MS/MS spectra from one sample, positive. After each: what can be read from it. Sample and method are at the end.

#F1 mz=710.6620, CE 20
strong (>30%): 262.252 [C18H32N+] 280.261 [C18H34NO+] 692.652 [C44H86NO4+] 693.659 710.663 [C44H88NO5+ (precursor)]
medium (5-30%): 245.221 263.237 [C18H31O+] 298.272 [C18H36NO2+] 412.406 657.628 674.617 674.644 [C44H84NO3+] 675.647 694.654
weak (<5%): 263.261 298.261 692.590
Annotation: Ion C44H88NO5+, likely [M+H]+ of C44H87NO5; structure open. Class: Sphingolipids. Eluted at 6.2 min.

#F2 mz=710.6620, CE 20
strong (>30%): 262.253 [C18H32N+] 280.261 [C18H34NO+] 674.638 [C44H84NO3+] 692.651 [C44H86NO4+] 693.652 710.658 [C44H88NO5+ (precursor)]
medium (5-30%): 250.259 263.238 [C18H31O+] 298.275 [C18H36NO2+] 656.645 657.615 [C44H81O3+] 674.660 675.649 693.627 694.641 [C43H84NO5+] 694.664
weak (<5%): 133.101 [C10H13+] 676.630 [C43H82NO4+]
Annotation: Ion C44H88NO5+, likely [M+H]+ of C44H87NO5; structure open. Class: Sphingolipids. Eluted at 6.2 min.

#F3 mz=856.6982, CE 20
strong (>30%): 161.130 184.079 395.365 [C29H47+] 395.382 396.370 397.389
medium (5-30%): 139.148 [C10H19+] 147.117 [C11H15+] 255.215 256.201 391.266 395.331 [C28H43O+] 409.296 [C24H41O5+] 673.585 673.613 [C44H81O4+] 714.619 [C42H84NO7+] 714.658 714.685 [C51H88N+]
Annotation: Tentative composition C53H94NO7+. This scan alone may not settle the call. Eluted at 6.2 min.

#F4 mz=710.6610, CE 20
strong (>30%): 262.253 [C18H32N+] 280.262 [C18H34NO+] 692.650 [C44H86NO4+] 693.650 710.661 [C44H88NO5+ (precursor)]
medium (5-30%): 133.102 [C10H13+] 263.250 298.270 298.281 674.640 [C44H84NO3+] 675.654 694.654
weak (<5%): 412.411 [C26H54NO2+] 694.681
Annotation: Ion C44H88NO5+, likely [M+H]+ of C44H87NO5; structure open. Class: Sphingolipids. Eluted at 6.2 min.

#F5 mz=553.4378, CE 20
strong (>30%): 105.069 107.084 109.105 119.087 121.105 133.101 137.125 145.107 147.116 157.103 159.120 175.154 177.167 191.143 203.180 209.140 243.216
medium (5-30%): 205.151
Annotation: Tentative composition C40H57O+. This scan alone may not settle the call. Some main peaks are unassigned, so the spectrum may be mixed. Eluted at 6.2 min.

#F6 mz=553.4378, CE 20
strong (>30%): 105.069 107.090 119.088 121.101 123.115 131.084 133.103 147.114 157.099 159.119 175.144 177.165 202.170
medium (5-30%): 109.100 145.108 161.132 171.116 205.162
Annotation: Tentative composition C40H57O+. This scan alone may not settle the call. Eluted at 6.2 min.

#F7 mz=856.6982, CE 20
strong (>30%): 255.209 [C19H27+] 395.346 395.369 [C29H47+] 396.377
medium (5-30%): 107.084 [C8H11+] 123.091 123.118 [C9H15+] 139.142 149.124 184.073 203.176 298.263 311.261 391.269 [C20H39O7+] 397.378 409.309 [C28H41O2+] 673.619 [C44H81O4+] 677.602
Annotation: Ion C53H94NO7+, likely [M+NH4]+ of C53H90O7; structure open. Class: Steroids and steroid derivatives. Eluted at 6.2 min.
Chance of each structure for C53H90O7 [M+NH4]+: Isofucosterol 3-O-[6-O-(9-Octadecenoyl)-b-glucopyranoside], CC=C(CCC(C)C1CCC2C3CC=C4CC(OC5OC(COC(=O)CCCCCCCC=CCCCCCCCC)C(O)C(O)C5O)CCC4(C)C3CCC12C)C(C)C 0.14; CCCCCC=CCC=CCCCCCCCC(=O)OCC1OC(OC2CCC3(C)C(=CCC4C3CCC3(C)C(C(C)CCC(CC)C(C)C)CCC43)C2)C(O)C(O)C1O 0.08; CCCCCCCCC=CCCCCCCCC(=O)OCC1OC(OC2CCC3(C)C(=CCC4C3CCC3(C)C(C(C)C=CC(CC)C(C)C)CCC43)C2)C(O)C(O)C1O 0.06; CCCCCCCCCC=CCCCCCCCC(=O)OCC1OC(OC2CCC3(C)C(=CCC4C3CCC3(C)C(C(C)C=CC(C)C(C)C)CCC43)C2)C(O)C(O)C1O 0.04; C=C(C)C(CC)CCC(C)C1CCC2C3CC=C4CC(OC5OC(COC(=O)CCCCCCC=CCCCCCCCCC)C(O)C(O)C5O)CCC4(C)C3CCC12C 0.04; other 0.64

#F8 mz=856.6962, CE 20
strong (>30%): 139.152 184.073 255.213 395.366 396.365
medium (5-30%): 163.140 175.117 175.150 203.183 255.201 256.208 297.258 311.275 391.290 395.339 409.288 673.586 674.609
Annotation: No formula scored well. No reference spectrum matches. Eluted at 6.2 min.

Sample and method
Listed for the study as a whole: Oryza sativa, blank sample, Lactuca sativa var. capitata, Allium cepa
Acquired on: Waters Xevo G2 Q-Tof
Run details: tissue: leaf, stem; growth med: soil (promix and vermiculite); organism: Stevia rebaudiana
Data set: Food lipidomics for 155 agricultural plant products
